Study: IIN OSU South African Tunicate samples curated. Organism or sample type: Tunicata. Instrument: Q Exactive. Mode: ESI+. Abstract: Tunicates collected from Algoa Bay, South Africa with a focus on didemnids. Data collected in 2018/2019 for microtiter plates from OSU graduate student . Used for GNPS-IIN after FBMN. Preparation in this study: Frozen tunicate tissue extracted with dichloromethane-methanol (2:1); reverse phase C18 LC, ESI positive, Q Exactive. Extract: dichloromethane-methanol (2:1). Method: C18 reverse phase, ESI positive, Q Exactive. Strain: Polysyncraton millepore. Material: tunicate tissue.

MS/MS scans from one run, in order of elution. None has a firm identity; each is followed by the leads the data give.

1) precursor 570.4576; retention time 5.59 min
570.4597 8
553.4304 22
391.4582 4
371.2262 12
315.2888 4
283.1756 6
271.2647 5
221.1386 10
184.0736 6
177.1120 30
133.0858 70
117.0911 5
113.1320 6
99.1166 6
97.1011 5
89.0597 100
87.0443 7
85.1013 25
C29H64NO9+; most likely C29H60O9 as [M+NH4]+. No structure assigned. Likely class: Organooxygen compounds.
Structure candidates for C29H60O9 [M+NH4]+, most likely first: CCCCCCCCCCCCCOCCOCCOCCOCCOCCOCCOCCOCCO: 24%; CCCCCCCCCCCCOCCOCCOCCOCCOCCOCCOCCOCCOC: 4%; CC(C)CCCCCCCCCCOCCOCCOCCOCCOCCOCCOCCOCCO: 3%; not listed: 69%
Peak formulas, by exact mass: m/z 85.1013 C6H13+; m/z 87.0443 C4H7O2+; m/z 89.0597 C4H9O2+; m/z 97.1011 C7H13+; m/z 99.1166 C7H15+; m/z 113.1320 C8H17+; m/z 117.0911 C6H13O2+; m/z 133.0858 C6H13O3+; m/z 177.1120 C8H17O4+; m/z 221.1386 C10H21O5+; m/z 283.1756 C12H27O7+; m/z 371.2262 C16H35O9+; m/z 553.4304 C29H61O9+ (NH3 lost); m/z 570.4597 C29H64NO9+ precursor

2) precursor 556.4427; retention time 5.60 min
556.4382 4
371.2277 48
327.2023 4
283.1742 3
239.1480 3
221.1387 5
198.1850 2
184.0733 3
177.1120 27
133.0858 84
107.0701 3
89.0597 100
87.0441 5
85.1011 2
[M+NH4]+ of C28H58O9; probably Octaethylene glycol monododecyl ether, CCCCCCCCCCCCOCCOCCOCCOCCOCCOCCOCCOCCO or a near isomer. Likely class: Organooxygen compounds.
Structure candidates for C28H58O9 [M+NH4]+, most likely first: Octaethylene glycol monododecyl ether, CCCCCCCCCCCCOCCOCCOCCOCCOCCOCCOCCOCCO: 74%; not listed: 26%
Peak formulas, by exact mass: m/z 87.0441 C4H7O2+; m/z 89.0597 C4H9O2+; m/z 133.0858 C6H13O3+; m/z 177.1120 C8H17O4+; m/z 221.1387 C10H21O5+; m/z 327.2023 C14H31O8+; m/z 371.2277 C16H35O9+; m/z 556.4382 C28H62NO9+ precursor

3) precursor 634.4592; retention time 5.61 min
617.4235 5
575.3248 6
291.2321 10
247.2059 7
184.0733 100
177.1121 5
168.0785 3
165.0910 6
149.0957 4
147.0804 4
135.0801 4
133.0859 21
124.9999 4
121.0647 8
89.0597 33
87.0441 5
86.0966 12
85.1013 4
Low-mass fragments fit 133.0859 C6H13O3+, 89.0597 C4H9O2+, 86.0966 C5H12N+. Often a marker: 133.0859 (polyethylene glycol unit), 89.0597 (polyethylene glycol unit); isomers are possible. No formula scored well. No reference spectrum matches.

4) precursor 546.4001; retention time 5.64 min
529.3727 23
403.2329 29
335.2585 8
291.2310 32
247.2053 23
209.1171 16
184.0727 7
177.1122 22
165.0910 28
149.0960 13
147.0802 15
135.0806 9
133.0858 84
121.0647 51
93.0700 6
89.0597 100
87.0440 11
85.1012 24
Tentatively CCCCCCCCCc1ccc(OCCOCCOCCOCCOCCOCCOCCO)cc1 or a related isomer (C29H52O8, [M+NH4]+).
Structure candidates for C29H52O8 [M+NH4]+, most likely first: CCCCCCCCCc1ccc(OCCOCCOCCOCCOCCOCCOCCO)cc1: 22%; CCCCCCC(C)(C)c1ccc(OCCOCCOCCOCCOCCOCCOCCO)cc1: 18%; not listed: 60%
Peak formulas, by exact mass: m/z 85.1012 C6H13+; m/z 87.0440 C4H7O2+; m/z 93.0700 C7H9+; m/z 121.0647 C8H9O+; m/z 135.0806 C9H11O+; m/z 147.0802 C10H11O+; m/z 149.0960 C10H13O+; m/z 165.0910 C10H13O2+; m/z 209.1171 C12H17O3+; m/z 247.2053 C17H27O+; m/z 291.2310 C19H31O2+; m/z 403.2329 C20H35O8+; m/z 529.3727 C29H53O8+ (NH3 lost)

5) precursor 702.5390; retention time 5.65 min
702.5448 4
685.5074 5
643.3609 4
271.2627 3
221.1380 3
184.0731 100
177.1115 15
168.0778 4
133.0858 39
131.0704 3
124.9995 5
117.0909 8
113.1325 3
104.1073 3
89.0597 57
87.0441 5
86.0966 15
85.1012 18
Low-mass fragments fit 89.0597 C4H9O2+, 87.0441 C4H7O2+, 86.0966 C5H12N+, 85.1012 C6H13+. Often a marker: 89.0597 (polyethylene glycol unit); isomers are possible. No formula scored well. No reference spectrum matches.

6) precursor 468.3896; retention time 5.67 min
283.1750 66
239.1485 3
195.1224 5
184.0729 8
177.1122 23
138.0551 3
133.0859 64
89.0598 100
C24H54NO7+; most likely C24H50O7 as [M+NH4]+. No structure assigned. Likely class: Organooxygen compounds.
Structure candidates for C24H50O7 [M+NH4]+, most likely first: Hexaethylene glycol monododecyl ether, CCCCCCCCCCCCOCCOCCOCCOCCOCCOCCO: 38%; CCCCCCCCCCC(C)OCCOCCOCCOCCOCCOCCO (in silico): 5%; not listed: 57%
Peak formulas, by exact mass: m/z 195.1224 C8H19O5+; m/z 283.1750 C12H27O7+

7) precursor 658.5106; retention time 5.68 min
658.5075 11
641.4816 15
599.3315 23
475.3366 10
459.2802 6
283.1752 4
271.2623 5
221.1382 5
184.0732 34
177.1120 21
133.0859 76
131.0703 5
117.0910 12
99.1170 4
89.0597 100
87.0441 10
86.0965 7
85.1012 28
Losses from the precursor: NH3 to 641.4816. Low-mass fragments fit 133.0859 C6H13O3+, 131.0703 C6H11O3+, 117.0910 C6H13O2+, 89.0597 C4H9O2+, 87.0441 C4H7O2+, 86.0965 C5H12N+, 85.1012 C6H13+. Often a marker: 133.0859 (polyethylene glycol unit), 89.0597 (polyethylene glycol unit); isomers are possible. No formula scored well. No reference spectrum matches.

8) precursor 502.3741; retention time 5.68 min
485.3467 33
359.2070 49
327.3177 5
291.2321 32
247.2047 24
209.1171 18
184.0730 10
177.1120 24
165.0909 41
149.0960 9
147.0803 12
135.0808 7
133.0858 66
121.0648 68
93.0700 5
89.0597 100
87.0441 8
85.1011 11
Tentatively CCCCCCCCCc1ccc(OCCOCCOCCOCCOCCOCCO)cc1 or a related isomer (C27H48O7, [M+NH4]+). Likely class: Benzene and substituted derivatives.
Structure candidates for C27H48O7 [M+NH4]+, most likely first: CCCCCCC(C)(C)c1ccc(OCCOCCOCCOCCOCCOCCO)cc1: 21%; CCCCCCCCCc1ccc(OCCOCCOCCOCCOCCOCCO)cc1: 14%; not listed: 65%
Peak formulas, by exact mass: m/z 85.1011 C6H13+; m/z 87.0441 C4H7O2+; m/z 93.0700 C7H9+; m/z 121.0648 C8H9O+; m/z 135.0808 C9H11O+; m/z 147.0803 C10H11O+; m/z 149.0960 C10H13O+; m/z 165.0909 C10H13O2+; m/z 209.1171 C12H17O3+; m/z 247.2047 C17H27O+; m/z 359.2070 C18H31O7+; m/z 485.3467 C27H49O7+ (NH3 lost)

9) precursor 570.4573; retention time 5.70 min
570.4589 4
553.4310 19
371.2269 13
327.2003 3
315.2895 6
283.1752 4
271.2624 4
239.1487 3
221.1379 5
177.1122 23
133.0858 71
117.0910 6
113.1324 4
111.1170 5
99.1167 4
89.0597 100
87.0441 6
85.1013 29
C29H64NO9+; most likely C29H60O9 as [M+NH4]+. No structure assigned. Likely class: Organooxygen compounds.
Structure candidates for C29H60O9 [M+NH4]+, most likely first: CCCCCCCCCCCCCOCCOCCOCCOCCOCCOCCOCCOCCO: 24%; CCCCCCCCCCCCOCCOCCOCCOCCOCCOCCOCCOCCOC: 4%; CC(C)CCCCCCCCCCOCCOCCOCCOCCOCCOCCOCCOCCO: 3%; not listed: 69%
Peak formulas, by exact mass: m/z 85.1013 C6H13+; m/z 87.0441 C4H7O2+; m/z 89.0597 C4H9O2+; m/z 99.1167 C7H15+; m/z 111.1170 C8H15+; m/z 117.0910 C6H13O2+; m/z 133.0858 C6H13O3+; m/z 177.1122 C8H17O4+; m/z 221.1379 C10H21O5+; m/z 271.2624 C17H35O2+; m/z 371.2269 C16H35O9+; m/z 553.4310 C29H61O9+ (NH3 lost); m/z 570.4589 C29H64NO9+ precursor

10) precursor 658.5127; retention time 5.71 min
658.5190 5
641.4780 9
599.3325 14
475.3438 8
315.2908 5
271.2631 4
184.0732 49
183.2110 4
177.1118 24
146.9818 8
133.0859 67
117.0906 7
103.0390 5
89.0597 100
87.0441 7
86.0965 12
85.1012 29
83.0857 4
Low-mass fragments fit 133.0859 C6H13O3+, 89.0597 C4H9O2+, 87.0441 C4H7O2+, 86.0965 C5H12N+, 85.1012 C6H13+. Often a marker: 133.0859 (polyethylene glycol unit), 89.0597 (polyethylene glycol unit); isomers are possible. No formula scored well. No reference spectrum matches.

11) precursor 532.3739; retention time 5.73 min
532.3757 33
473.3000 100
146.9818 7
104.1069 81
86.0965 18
Probably LPC O-18:0, C26H56NO6P, as [M+Na]+.
Peak formulas, by exact mass: m/z 86.0965 C5H12N+; m/z 104.1069 C5H14NO+; m/z 146.9818 C2H5NaO4P+; m/z 473.3000 C23H47NaO6P+ (C3H9N lost); m/z 532.3757 C26H56NNaO6P+ precursor

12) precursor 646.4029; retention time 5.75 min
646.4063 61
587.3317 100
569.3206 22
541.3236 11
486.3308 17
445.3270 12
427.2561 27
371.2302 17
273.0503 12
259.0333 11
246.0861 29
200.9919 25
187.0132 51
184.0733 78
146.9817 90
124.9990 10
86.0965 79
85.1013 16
Tentatively the lipid PC O-23:1;O2 (C31H62NO9P, [M+Na]+).
Peak formulas, by exact mass: m/z 85.1013 C6H13+; m/z 86.0965 C5H12N+; m/z 146.9817 C2H5NaO4P+; m/z 187.0132 C5H9NaO4P+; m/z 200.9919 C5H7NaO5P+; m/z 246.0861 C8H18NNaO4P+; m/z 259.0333 C8H13NaO6P+; m/z 273.0503 C9H15NaO6P+; m/z 427.2561 C21H41NaO5P+; m/z 486.3308 C24H50NNaO5P+; m/z 541.3236 C27H51NaO7P+; m/z 587.3317 C28H53NaO9P+ (C3H9N lost); m/z 646.4063 C31H62NNaO9P+ precursor

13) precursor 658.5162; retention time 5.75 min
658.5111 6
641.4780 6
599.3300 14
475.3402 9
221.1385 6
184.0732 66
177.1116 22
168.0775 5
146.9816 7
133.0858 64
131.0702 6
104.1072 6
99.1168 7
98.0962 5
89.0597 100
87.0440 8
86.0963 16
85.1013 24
Low-mass fragments fit 104.1072 C5H14NO+, 99.1168 C7H15+, 98.0962 C6H12N+, 89.0597 C4H9O2+, 87.0440 C4H7O2+, 86.0963 C5H12N+, 85.1013 C6H13+. Often a marker: 89.0597 (polyethylene glycol unit); isomers are possible. No formula scored well. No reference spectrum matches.

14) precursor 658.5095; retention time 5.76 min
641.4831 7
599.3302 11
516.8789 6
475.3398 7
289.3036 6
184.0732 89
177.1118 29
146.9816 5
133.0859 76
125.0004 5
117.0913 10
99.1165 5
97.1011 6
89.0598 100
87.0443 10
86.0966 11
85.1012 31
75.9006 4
Low-mass fragments fit 133.0859 C6H13O3+, 117.0913 C6H13O2+, 99.1165 C7H15+, 97.1011 C7H13+, 89.0598 C4H9O2+, 87.0443 C4H7O2+, 86.0966 C5H12N+, 85.1012 C6H13+. Often a marker: 133.0859 (polyethylene glycol unit), 89.0598 (polyethylene glycol unit); isomers are possible. No formula scored well. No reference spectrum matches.

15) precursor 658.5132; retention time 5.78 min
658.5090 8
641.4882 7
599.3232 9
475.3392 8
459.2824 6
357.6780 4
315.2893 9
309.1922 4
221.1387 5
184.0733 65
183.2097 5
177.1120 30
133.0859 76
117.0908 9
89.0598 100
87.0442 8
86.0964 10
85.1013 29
Low-mass fragments fit 133.0859 C6H13O3+, 89.0598 C4H9O2+, 87.0442 C4H7O2+, 86.0964 C5H12N+, 85.1013 C6H13+. Often a marker: 133.0859 (polyethylene glycol unit), 89.0598 (polyethylene glycol unit); isomers are possible. No formula scored well. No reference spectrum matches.

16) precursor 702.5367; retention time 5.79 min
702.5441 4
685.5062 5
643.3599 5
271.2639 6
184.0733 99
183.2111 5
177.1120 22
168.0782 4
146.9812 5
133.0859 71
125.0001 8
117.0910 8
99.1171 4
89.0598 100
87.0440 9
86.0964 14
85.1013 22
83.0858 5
Low-mass fragments fit 133.0859 C6H13O3+, 117.0910 C6H13O2+, 89.0598 C4H9O2+, 87.0440 C4H7O2+, 86.0964 C5H12N+, 85.1013 C6H13+. Often a marker: 133.0859 (polyethylene glycol unit), 89.0598 (polyethylene glycol unit); isomers are possible. No formula scored well. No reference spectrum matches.

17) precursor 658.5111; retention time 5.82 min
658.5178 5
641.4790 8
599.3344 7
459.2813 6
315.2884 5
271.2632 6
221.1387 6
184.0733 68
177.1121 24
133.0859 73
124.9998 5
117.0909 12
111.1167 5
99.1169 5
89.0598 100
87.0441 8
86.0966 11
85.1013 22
Low-mass fragments fit 133.0859 C6H13O3+, 89.0598 C4H9O2+, 87.0441 C4H7O2+, 86.0966 C5H12N+, 85.1013 C6H13+. Often a marker: 133.0859 (polyethylene glycol unit), 89.0598 (polyethylene glycol unit); isomers are possible. No formula scored well. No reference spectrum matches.

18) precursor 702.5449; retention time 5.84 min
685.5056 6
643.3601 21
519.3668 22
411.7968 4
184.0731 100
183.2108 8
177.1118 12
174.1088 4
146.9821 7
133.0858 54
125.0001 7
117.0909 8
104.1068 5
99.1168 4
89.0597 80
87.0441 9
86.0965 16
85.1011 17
Low-mass fragments fit 89.0597 C4H9O2+, 87.0441 C4H7O2+, 86.0965 C5H12N+, 85.1011 C6H13+. Often a marker: 89.0597 (polyethylene glycol unit); isomers are possible. No formula scored well. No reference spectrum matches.

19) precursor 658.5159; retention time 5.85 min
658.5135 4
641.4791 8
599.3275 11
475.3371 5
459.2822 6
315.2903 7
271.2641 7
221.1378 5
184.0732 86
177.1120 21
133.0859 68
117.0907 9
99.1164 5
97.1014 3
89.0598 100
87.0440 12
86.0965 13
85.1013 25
Low-mass fragments fit 133.0859 C6H13O3+, 89.0598 C4H9O2+, 87.0440 C4H7O2+, 86.0965 C5H12N+, 85.1013 C6H13+. Often a marker: 133.0859 (polyethylene glycol unit), 89.0598 (polyethylene glycol unit); isomers are possible. No formula scored well. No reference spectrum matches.

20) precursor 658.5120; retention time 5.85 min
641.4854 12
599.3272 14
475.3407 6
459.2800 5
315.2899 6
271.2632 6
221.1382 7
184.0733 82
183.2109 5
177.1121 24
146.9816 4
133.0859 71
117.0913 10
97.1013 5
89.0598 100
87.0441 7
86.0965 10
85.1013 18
Losses from the precursor: NH3 to 641.4854. Low-mass fragments fit 133.0859 C6H13O3+, 117.0913 C6H13O2+, 97.1013 C7H13+, 89.0598 C4H9O2+, 87.0441 C4H7O2+, 86.0965 C5H12N+, 85.1013 C6H13+. Often a marker: 133.0859 (polyethylene glycol unit), 89.0598 (polyethylene glycol unit); isomers are possible. No formula scored well. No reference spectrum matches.

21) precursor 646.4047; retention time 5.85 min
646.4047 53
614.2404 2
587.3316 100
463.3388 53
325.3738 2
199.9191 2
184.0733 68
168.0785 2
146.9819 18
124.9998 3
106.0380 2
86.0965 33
Probably PC 23:0;O, C31H62NO9P, as [M+Na]+.
Peak formulas, by exact mass: m/z 86.0965 C5H12N+; m/z 146.9819 C2H5NaO4P+; m/z 463.3388 C26H48NaO5+; m/z 587.3316 C28H53NaO9P+ (C3H9N lost); m/z 646.4047 C31H62NNaO9P+ precursor

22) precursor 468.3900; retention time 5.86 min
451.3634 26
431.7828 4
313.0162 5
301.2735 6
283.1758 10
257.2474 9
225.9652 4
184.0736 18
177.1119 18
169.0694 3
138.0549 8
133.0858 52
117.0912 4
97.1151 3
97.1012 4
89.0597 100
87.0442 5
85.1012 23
C24H54NO7+; most likely C24H50O7 as [M+NH4]+. No structure assigned. Likely class: Organooxygen compounds.
Structure candidates for C24H50O7 [M+NH4]+, most likely first: Hexaethylene glycol monododecyl ether, CCCCCCCCCCCCOCCOCCOCCOCCOCCOCCO: 38%; CCCCCCCCCCC(C)OCCOCCOCCOCCOCCOCCO (in silico): 5%; not listed: 57%
Peak formulas, by exact mass: m/z 85.1012 C6H13+; m/z 87.0442 C4H7O2+; m/z 117.0912 C6H13O2+; m/z 257.2474 C16H33O2+; m/z 283.1758 C12H27O7+; m/z 451.3634 C24H51O7+ (NH3 lost)

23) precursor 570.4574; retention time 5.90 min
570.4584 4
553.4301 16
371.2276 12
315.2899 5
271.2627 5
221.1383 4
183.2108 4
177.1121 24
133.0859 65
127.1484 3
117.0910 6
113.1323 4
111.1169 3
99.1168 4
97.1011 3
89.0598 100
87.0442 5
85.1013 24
C29H64NO9+; most likely C29H60O9 as [M+NH4]+. No structure assigned. Likely class: Organooxygen compounds.
Structure candidates for C29H60O9 [M+NH4]+, most likely first: CCCCCCCCCCCCCOCCOCCOCCOCCOCCOCCOCCOCCO: 24%; CCCCCCCCCCCCOCCOCCOCCOCCOCCOCCOCCOCCOC: 4%; CC(C)CCCCCCCCCCOCCOCCOCCOCCOCCOCCOCCOCCO: 3%; not listed: 69%
Peak formulas, by exact mass: m/z 85.1013 C6H13+; m/z 87.0442 C4H7O2+; m/z 89.0598 C4H9O2+; m/z 99.1168 C7H15+; m/z 117.0910 C6H13O2+; m/z 133.0859 C6H13O3+; m/z 177.1121 C8H17O4+; m/z 183.2108 C13H27+; m/z 271.2627 C17H35O2+; m/z 371.2276 C16H35O9+; m/z 553.4301 C29H61O9+ (NH3 lost); m/z 570.4584 C29H64NO9+ precursor

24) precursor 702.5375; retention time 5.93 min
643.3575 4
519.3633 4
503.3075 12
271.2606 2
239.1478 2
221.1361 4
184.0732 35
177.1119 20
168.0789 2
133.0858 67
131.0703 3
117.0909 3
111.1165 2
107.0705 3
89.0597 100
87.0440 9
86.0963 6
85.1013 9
Low-mass fragments fit 89.0597 C4H9O2+, 87.0440 C4H7O2+, 86.0963 C5H12N+, 85.1013 C6H13+. Often a marker: 89.0597 (polyethylene glycol unit); isomers are possible. No formula scored well. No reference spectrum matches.

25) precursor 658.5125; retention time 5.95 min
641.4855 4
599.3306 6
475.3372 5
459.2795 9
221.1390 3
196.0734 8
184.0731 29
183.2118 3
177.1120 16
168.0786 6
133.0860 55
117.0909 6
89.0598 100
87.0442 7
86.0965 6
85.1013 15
C33H72NO11+; most likely C33H68O11 as [M+NH4]+. No structure assigned. This scan alone may not settle the call.
Structure candidates for C33H68O11 [M+NH4]+, most likely first: CCCCCCCCCCCC(C)OCCOCCOCCOCCOCCOCCOCCOCCOCCOCCO: 10%; C13-Alcohol-10-ethoxylate, CCCCCCCCCCCCCOCCOCCOCCOCCOCCOCCOCCOCCOCCOCCO: 8%; not listed: 82%
Peak formulas, by exact mass: m/z 85.1013 C6H13+; m/z 87.0442 C4H7O2+; m/z 89.0598 C4H9O2+; m/z 117.0909 C6H13O2+; m/z 133.0860 C6H13O3+; m/z 177.1120 C8H17O4+; m/z 459.2795 C20H43O11+; m/z 641.4855 C33H69O11+ (NH3 lost)
